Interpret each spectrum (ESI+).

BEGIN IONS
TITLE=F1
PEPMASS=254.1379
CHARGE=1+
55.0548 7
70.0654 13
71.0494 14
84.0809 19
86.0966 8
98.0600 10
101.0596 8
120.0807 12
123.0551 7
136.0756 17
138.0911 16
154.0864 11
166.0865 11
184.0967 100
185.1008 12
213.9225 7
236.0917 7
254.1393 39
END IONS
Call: Ion formula probably C13H20NO4+. Confidence 0.60. Retention time: 1.4 min.
Annotated peaks: 55.0548 C4H7+ | 70.0654 C4H8N+ | 71.0494 C4H7O+ | 84.0809 C5H10N+ | 86.0966 C5H12N+ | 98.0600 C5H8NO+ | 101.0596 C5H9O2+ | 120.0807 C8H10N+ | 136.0756 C8H10NO+ | 138.0911 C8H12NO+ | 154.0864 C8H12NO2+ | 166.0865 C9H12NO2+ | 184.0967 C9H14NO3+ | 254.1393 C13H20NO4+ (precursor)

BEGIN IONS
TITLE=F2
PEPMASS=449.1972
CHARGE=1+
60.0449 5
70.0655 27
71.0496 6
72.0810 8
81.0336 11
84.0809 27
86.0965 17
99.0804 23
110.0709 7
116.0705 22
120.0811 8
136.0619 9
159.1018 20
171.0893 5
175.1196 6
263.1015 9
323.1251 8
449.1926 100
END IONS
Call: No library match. Formula: undetermined. Small ions: 159.1018 C8H15O3+, 120.0811 C8H10N+, 116.0705 C5H10NO2+, 110.0709 C5H8N3+, 86.0965 C5H12N+, 84.0809 C5H10N+, 72.0810 C4H10N+, 71.0496 C4H7O+, 70.0655 C4H8N+, 60.0449 C2H6NO+. Often a marker: 120.0811 (phenylalanine immonium), 110.0709 (histidine immonium), 86.0965 (leucine or isoleucine immonium); isomers are possible. Retention time: 1.4 min.

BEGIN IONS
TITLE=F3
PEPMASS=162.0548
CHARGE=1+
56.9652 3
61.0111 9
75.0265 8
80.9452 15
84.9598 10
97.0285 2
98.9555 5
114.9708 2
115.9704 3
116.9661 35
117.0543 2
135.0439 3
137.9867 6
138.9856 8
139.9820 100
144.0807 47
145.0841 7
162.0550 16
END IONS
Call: Ion formula C9H8NO2+; adduct and structure open. A better scan would help confirm this. Much of the strong signal is not assigned to this ion. Retention time: 1.4 min.

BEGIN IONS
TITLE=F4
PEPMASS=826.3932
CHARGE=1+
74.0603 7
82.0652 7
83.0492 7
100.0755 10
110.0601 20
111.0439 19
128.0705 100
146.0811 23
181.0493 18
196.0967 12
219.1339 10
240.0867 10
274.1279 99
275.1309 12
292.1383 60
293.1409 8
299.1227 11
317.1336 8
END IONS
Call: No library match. Formula: undetermined. Small ions: 146.0811 C6H12NO3+, 82.0652 C5H8N+, 74.0603 C3H8NO+. Retention time: 1.4 min.

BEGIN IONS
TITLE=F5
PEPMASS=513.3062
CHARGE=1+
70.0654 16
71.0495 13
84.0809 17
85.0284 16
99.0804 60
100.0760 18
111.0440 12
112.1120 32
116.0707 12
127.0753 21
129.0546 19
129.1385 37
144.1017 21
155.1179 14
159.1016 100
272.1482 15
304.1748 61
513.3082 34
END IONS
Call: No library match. Ranked ion formulas (unconfirmed): C28H41N4O5+ (score 0.21, explains 100%). Small ions: 129.1385 C7H17N2+, 116.0707 C5H10NO2+, 112.1120 C7H14N+, 100.0760 C5H10NO+, 85.0284 C4H5O2+, 84.0809 C5H10N+, 71.0495 C4H7O+, 70.0654 C4H8N+. Often a marker: 84.0809 (lysine or pipecolate immonium), 70.0654 (proline immonium); isomers are possible. Retention time: 1.4 min.

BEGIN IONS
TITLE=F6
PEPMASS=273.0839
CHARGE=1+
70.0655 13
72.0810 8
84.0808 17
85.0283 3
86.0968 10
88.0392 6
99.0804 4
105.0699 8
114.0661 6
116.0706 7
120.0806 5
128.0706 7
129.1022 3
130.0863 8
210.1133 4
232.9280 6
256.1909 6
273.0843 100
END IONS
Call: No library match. Formula: undetermined. Small ions: 120.0806 C8H10N+, 116.0706 C5H10NO2+, 105.0699 C8H9+, 88.0392 C3H6NO2+, 86.0968 C5H12N+, 85.0283 C4H5O2+, 84.0808 C5H10N+, 72.0810 C4H10N+, 70.0655 C4H8N+. Often a marker: 120.0806 (phenylalanine immonium), 86.0968 (leucine or isoleucine immonium), 84.0808 (lysine or pipecolate immonium); isomers are possible. Retention time: 1.4 min.

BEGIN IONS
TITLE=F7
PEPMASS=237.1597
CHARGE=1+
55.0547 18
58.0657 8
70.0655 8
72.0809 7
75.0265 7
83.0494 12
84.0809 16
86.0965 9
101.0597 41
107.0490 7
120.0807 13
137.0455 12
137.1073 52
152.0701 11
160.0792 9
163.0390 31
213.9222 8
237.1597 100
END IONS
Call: Ion formula probably C13H21N2O2+. Confidence 0.64. Retention time: 1.4 min.
Annotated peaks: 55.0547 C4H7+ | 58.0657 C3H8N+ | 70.0655 C4H8N+ | 72.0809 C4H10N+ | 83.0494 C5H7O+ | 84.0809 C5H10N+ | 86.0965 C5H12N+ | 101.0597 C5H9O2+ | 107.0490 C7H7O+ | 120.0807 C8H10N+ | 137.1073 C8H13N2+ | 152.0701 C8H10NO2+ | 237.1597 C13H21N2O2+ (precursor)

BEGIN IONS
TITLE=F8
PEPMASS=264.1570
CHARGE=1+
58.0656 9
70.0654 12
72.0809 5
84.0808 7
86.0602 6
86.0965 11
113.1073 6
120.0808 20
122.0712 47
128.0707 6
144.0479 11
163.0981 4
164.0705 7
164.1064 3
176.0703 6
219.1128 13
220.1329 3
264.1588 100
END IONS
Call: Ion formula probably C15H22NO3+. Confidence 0.50. Retention time: 1.4 min.
Annotated peaks: 58.0656 C3H8N+ | 70.0654 C4H8N+ | 72.0809 C4H10N+ | 84.0808 C5H10N+ | 86.0602 C4H8NO+ | 86.0965 C5H12N+ | 120.0808 C8H10N+ | 128.0707 C6H10NO2+ | 164.0705 C9H10NO2+ | 164.1064 C10H14NO+ | 176.0703 C10H10NO2+ | 220.1329 C13H18NO2+ | 264.1588 C15H22NO3+ (precursor)

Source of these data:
Sample origin: Mus musculus
Instrument: Q Exactive
Study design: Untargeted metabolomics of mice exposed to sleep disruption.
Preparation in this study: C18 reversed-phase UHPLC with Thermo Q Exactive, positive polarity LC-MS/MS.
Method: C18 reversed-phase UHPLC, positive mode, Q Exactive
Treatment: sleep disruption (group not specified)
Strain: C57BL/6N
Project: ONR MouseStudy
Accession: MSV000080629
